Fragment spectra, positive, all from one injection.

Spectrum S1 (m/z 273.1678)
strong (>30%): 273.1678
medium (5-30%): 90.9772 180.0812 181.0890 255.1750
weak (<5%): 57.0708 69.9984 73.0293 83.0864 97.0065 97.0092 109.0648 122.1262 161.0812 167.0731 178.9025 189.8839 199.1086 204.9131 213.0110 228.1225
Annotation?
Composition C12H26NaO5+; not identified further. This ion alone may not settle the call. The spectrum may be mixed. Elutes at 8.8 min. Collision energy 27.5.

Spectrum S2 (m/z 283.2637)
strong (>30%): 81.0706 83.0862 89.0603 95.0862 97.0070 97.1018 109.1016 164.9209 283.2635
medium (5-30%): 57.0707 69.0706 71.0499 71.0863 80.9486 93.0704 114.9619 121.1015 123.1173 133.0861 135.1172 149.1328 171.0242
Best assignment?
Likely formula C18H34O2 ([M+H]+, ion C18H35O2+). Estimated probability 0.92. Elutes at 8.8 min. Collision energy 27.5.
Annotated peaks: 57.0707 C4H9+; 69.0706 C5H9+; 71.0499 C4H7O+; 71.0863 C5H11+; 81.0706 C6H9+; 83.0862 C6H11+; 93.0704 C7H9+; 95.0862 C7H11+; 97.1018 C7H13+; 109.1016 C8H13+; 121.1015 C9H13+; 123.1173 C9H15+; 135.1172 C10H15+; 149.1328 C11H17+; 283.2635 precursor

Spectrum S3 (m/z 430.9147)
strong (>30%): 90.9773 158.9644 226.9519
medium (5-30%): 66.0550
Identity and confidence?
Probably not a sample metabolite as such: salt cluster ion, C6H6O12Na7+. Estimated probability 0.84. Elutes at 8.8 min. Collision energy 27.5.

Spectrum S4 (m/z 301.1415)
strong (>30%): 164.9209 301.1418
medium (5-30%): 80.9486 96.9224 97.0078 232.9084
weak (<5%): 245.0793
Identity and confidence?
Composition C16H22NaO4+; not identified further. This ion alone may not settle the call. Much of the strong signal is not assigned to this ion. Elutes at 8.8 min. Collision energy 27.5.

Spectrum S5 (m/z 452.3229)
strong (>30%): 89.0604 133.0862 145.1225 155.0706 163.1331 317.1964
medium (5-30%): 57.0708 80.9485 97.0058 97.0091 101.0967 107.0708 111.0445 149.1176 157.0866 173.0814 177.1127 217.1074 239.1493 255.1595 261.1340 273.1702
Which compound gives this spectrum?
Likely Bis[2-(2-butoxyethoxy)ethyl] hexandioate, CCCCOCCOCCOC(=O)CCCCC(=O)OCCOCCOCCCC (C22H42O8, [M+NH4]+). Estimated probability 0.72. Elutes at 8.8 min. Collision energy 27.5.
Annotated peaks: 57.0708 C4H9+; 89.0604 C4H9O2+; 101.0967 C6H13O+; 107.0708 C4H11O3+; 111.0445 C6H7O2+; 133.0862 C6H13O3+; 145.1225 C8H17O2+; 149.1176 C7H17O3+; 155.0706 C8H11O3+; 157.0866 C8H13O3+; 163.1331 C8H19O3+; 173.0814 C8H13O4+; 177.1127 C8H17O4+; 217.1074 C10H17O5+; 239.1493 C10H23O6+
Chance of each structure for C22H42O8 [M+NH4]+: Bis[2-(2-butoxyethoxy)ethyl] hexandioate, CCCCOCCOCCOC(=O)CCCCC(=O)OCCOCCOCCCC (72%); other (28%)

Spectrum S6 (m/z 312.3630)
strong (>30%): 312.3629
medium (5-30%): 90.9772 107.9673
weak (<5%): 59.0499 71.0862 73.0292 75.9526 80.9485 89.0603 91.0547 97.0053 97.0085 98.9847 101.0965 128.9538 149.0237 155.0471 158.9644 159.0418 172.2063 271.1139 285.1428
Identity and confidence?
Fragments with one fitting formula: 172.2063 C11H26N+, 101.0965 C6H13O+, 91.0547 C7H7+, 89.0603 C4H9O2+, 73.0292 C3H5O2+, 71.0862 C5H11+, 59.0499 C3H7O+. Commonly read as 91.0547 (benzyl or tropylium), 89.0603 (polyethylene glycol unit), though other structures fit. Elutes at 8.8 min. Collision energy 27.5.

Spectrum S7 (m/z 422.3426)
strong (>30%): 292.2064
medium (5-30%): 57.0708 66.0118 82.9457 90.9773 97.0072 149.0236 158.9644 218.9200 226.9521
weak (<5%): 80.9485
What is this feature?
Candidate ion formulas, none certain: C29H44NO+ (score 0.80, explains 28%). The first would be C29H43NO as [M+H]+. Assuming C29H44NO+: fragments: 292.2064 C21H26N+, 57.0708 C4H9+. Elutes at 8.8 min. Collision energy 27.5.

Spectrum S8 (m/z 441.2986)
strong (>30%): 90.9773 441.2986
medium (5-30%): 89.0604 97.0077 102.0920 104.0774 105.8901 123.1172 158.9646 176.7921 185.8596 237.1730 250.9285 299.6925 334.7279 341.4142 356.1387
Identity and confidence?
Composition C26H42NaO4+; not identified further. This scan alone may not settle the call. Elutes at 8.9 min. Collision energy 27.5.

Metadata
Sample origin: Homo sapiens
MS platform: Thermo Q Exactive Orbitrap
Preparation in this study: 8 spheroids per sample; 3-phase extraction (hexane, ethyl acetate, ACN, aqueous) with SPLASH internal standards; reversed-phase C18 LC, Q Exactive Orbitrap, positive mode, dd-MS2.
Time: day 6
Treatment: adipogenic differentiation cocktail
Material: Adipocyte spheroids
Strain: TERT-hWA
Method: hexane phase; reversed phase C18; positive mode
Extract: hexane phase
Data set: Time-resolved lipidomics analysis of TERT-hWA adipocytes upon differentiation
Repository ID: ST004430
